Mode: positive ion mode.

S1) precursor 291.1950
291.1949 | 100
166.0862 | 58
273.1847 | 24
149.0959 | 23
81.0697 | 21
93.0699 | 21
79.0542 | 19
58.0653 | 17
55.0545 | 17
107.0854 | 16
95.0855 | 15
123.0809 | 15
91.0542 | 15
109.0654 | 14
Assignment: The ion is C18H27O3+. RT = 4.9 min.
Assigned peaks: m/z 55.0545 C4H7+; m/z 79.0542 C6H7+; m/z 81.0697 C6H9+; m/z 91.0542 C7H7+; m/z 93.0699 C7H9+; m/z 95.0855 C7H11+; m/z 107.0854 C8H11+; m/z 109.0654 C7H9O+; m/z 123.0809 C8H11O+; m/z 149.0959 C10H13O+; m/z 273.1847 C18H25O2+ (loss of H2O); m/z 291.1949 precursor

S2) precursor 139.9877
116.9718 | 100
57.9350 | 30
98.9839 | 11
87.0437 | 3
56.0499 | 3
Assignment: Likely inorganic or metal-containing ion. RT = 4.9 min

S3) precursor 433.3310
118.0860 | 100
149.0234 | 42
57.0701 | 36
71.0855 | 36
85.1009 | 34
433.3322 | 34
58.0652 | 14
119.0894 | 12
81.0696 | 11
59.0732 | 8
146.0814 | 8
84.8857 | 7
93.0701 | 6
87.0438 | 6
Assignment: The ion is C27H45O4+. RT = 4.9 min.
Assigned peaks: m/z 57.0701 C4H9+; m/z 71.0855 C5H11+; m/z 81.0696 C6H9+; m/z 85.1009 C6H13+; m/z 87.0438 C4H7O2+; m/z 93.0701 C7H9+; m/z 149.0234 C8H5O3+; m/z 433.3322 precursor

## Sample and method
Source: Mus musculus
Instrument: Q Exactive
Material: feces
Genotype: heterozygous Baat knockout
Extract: 70% methanol
Data set: BAAT knockout mouse metabolome
Keywords: Mouse, bile acid, BAAT
Accession: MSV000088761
